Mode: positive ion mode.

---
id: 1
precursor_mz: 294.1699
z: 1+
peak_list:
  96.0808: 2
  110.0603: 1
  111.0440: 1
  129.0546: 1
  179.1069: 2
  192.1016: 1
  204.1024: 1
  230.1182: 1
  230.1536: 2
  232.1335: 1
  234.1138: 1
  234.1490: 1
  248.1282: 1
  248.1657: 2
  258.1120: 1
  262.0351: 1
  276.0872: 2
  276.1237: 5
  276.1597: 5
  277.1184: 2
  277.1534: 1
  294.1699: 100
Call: Small ions: 129.0546 C6H9O3+, 111.0440 C6H7O2+, 110.0603 C6H8NO+, 96.0808 C6H10N+. No confident formula. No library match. Retention 169 s.

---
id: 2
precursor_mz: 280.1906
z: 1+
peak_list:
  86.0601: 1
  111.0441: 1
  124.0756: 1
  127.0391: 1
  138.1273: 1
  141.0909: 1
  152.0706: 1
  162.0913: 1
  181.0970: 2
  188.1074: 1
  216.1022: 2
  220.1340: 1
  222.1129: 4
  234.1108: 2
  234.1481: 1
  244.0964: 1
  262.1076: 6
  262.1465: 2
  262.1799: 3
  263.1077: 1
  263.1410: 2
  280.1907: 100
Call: Small ions: 152.0706 C8H10NO2+, 141.0909 C8H13O2+, 127.0391 C6H7O3+, 124.0756 C7H10NO+, 111.0441 C6H7O2+, 86.0601 C4H8NO+. No confident formula. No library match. Retention 164 s.

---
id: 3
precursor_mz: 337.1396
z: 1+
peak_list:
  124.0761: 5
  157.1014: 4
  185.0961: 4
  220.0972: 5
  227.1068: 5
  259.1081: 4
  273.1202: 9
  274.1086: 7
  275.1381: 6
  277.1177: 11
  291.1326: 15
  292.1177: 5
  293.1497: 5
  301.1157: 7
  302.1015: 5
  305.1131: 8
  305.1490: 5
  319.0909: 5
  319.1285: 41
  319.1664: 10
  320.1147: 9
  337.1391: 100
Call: Small ions: 157.1014 C12H13+, 124.0761 C7H10NO+. No confident formula. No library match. Retention 170 s.

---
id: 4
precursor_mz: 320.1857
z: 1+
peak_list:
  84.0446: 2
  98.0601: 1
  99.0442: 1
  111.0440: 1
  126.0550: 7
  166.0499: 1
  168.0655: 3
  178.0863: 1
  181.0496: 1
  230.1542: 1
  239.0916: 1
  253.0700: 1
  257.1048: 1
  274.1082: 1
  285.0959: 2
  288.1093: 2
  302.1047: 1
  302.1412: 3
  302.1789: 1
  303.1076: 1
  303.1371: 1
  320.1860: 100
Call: Small ions: 168.0655 C8H10NO3+, 126.0550 C6H8NO2+, 111.0440 C6H7O2+, 99.0442 C5H7O2+, 98.0601 C5H8NO+, 84.0446 C4H6NO+. Commonly read as 84.0446 (glutamate or glutamine fragment), though other structures fit. No confident formula. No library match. Retention 177 s.

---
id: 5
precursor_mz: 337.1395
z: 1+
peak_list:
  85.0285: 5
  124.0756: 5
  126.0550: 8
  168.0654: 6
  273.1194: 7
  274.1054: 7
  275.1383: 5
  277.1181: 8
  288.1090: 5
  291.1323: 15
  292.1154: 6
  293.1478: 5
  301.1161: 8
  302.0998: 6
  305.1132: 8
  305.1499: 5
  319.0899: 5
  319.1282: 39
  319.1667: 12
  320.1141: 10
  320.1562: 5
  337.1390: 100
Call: Small ions: 168.0654 C8H10NO3+, 126.0550 C6H8NO2+, 124.0756 C7H10NO+, 85.0285 C4H5O2+. No confident formula. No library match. Retention 176 s.

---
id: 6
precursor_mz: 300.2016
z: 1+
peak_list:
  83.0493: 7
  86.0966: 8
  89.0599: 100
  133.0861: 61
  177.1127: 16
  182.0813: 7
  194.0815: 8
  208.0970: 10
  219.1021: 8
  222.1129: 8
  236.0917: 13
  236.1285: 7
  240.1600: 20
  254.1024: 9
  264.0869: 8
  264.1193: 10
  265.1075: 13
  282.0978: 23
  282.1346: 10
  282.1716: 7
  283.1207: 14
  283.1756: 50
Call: Small ions: 89.0599 C4H9O2+, 86.0966 C5H12N+, 83.0493 C5H7O+. Commonly read as 89.0599 (polyethylene glycol unit), though other structures fit. No confident formula. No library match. Retention 176 s.

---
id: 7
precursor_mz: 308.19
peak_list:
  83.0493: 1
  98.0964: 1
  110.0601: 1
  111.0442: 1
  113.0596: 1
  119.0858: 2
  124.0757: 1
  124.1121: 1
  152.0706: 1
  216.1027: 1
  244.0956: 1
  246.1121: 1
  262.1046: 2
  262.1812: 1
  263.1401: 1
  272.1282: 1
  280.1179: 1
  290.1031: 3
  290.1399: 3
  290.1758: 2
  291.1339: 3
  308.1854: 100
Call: Small ions: 124.1121 C8H14N+, 119.0858 C9H11+, 98.0964 C6H12N+, 83.0493 C5H7O+. No confident formula. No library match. Retention 173 s.

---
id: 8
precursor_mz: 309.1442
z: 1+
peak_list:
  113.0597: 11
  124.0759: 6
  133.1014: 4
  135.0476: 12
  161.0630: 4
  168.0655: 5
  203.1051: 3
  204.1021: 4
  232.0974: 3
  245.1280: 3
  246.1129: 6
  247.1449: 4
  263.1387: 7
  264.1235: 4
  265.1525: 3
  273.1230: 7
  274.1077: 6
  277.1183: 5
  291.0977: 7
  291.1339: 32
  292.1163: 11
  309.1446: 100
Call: Small ions: 168.0655 C8H10NO3+, 133.1014 C10H13+, 124.0759 C7H10NO+, 113.0597 C6H9O2+. No confident formula. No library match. Retention 171 s.

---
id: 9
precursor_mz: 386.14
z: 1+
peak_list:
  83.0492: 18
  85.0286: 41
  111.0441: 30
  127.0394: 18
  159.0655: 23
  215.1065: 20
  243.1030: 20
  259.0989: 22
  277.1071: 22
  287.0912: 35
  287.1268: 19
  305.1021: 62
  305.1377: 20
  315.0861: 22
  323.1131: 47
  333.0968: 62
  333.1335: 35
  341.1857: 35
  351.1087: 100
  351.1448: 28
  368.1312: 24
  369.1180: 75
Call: Small ions: 159.0655 C7H11O4+, 127.0394 C6H7O3+, 111.0441 C6H7O2+, 85.0286 C4H5O2+, 83.0492 C5H7O+. No confident formula. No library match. Retention 172 s.

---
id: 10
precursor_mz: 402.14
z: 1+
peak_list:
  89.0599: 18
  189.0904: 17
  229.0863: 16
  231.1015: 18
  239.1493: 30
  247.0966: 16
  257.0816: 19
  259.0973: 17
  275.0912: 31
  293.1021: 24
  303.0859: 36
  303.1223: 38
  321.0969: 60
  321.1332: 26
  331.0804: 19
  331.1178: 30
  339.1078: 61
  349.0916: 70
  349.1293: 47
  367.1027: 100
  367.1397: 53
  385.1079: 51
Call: Small ions: 89.0599 C4H9O2+. Commonly read as 89.0599 (polyethylene glycol unit), though other structures fit. No confident formula. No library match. Retention 171 s.

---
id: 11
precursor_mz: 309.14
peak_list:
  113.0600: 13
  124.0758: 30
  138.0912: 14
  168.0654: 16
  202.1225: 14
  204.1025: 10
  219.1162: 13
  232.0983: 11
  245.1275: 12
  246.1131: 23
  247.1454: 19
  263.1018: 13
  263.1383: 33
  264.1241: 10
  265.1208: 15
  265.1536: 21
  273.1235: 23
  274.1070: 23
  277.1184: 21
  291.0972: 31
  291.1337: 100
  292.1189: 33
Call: Likely metal adduct ion. Retention 165 s.

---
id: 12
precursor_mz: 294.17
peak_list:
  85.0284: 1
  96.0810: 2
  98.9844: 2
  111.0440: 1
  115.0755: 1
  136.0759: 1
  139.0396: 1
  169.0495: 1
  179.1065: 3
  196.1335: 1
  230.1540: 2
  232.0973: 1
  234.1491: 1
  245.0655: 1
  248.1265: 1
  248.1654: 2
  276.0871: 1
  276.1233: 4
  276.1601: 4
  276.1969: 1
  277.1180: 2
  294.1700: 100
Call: Small ions: 169.0495 C8H9O4+, 139.0396 C7H7O3+, 136.0759 C8H10NO+, 115.0755 C6H11O2+, 111.0440 C6H7O2+, 96.0810 C6H10N+, 85.0284 C4H5O2+. Commonly read as 136.0759 (tyrosine immonium), though other structures fit. No confident formula. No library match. Retention 163 s.

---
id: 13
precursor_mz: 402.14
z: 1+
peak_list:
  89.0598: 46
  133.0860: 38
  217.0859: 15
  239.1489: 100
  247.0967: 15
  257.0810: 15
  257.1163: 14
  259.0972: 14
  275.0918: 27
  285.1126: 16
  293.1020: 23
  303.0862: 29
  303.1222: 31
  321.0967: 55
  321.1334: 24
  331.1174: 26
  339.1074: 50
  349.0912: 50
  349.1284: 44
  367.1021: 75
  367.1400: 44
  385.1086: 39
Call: Small ions: 133.0860 C6H13O3+, 89.0598 C4H9O2+. Commonly read as 133.0860 (polyethylene glycol unit), 89.0598 (polyethylene glycol unit), though other structures fit. No confident formula. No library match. Retention 178 s.

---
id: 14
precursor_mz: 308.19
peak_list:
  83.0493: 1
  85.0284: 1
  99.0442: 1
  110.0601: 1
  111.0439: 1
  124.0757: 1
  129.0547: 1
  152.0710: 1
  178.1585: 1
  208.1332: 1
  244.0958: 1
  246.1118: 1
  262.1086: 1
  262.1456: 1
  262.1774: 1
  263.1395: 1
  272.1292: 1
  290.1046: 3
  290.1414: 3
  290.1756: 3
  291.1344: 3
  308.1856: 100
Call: Small ions: 99.0442 C5H7O2+, 85.0284 C4H5O2+, 83.0493 C5H7O+. No confident formula. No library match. Retention 180 s.

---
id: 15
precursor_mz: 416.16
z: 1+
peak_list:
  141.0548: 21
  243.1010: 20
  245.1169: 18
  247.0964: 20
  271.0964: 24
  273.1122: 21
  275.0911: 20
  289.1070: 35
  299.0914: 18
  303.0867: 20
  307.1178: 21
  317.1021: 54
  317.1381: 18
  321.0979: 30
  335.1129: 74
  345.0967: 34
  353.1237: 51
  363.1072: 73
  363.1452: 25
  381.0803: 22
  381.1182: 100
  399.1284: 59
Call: Small ions: 141.0548 C7H9O3+. No confident formula. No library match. Retention 174 s.

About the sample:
Source given for the study: environmental samples
Instrument: Q Exactive
Preparation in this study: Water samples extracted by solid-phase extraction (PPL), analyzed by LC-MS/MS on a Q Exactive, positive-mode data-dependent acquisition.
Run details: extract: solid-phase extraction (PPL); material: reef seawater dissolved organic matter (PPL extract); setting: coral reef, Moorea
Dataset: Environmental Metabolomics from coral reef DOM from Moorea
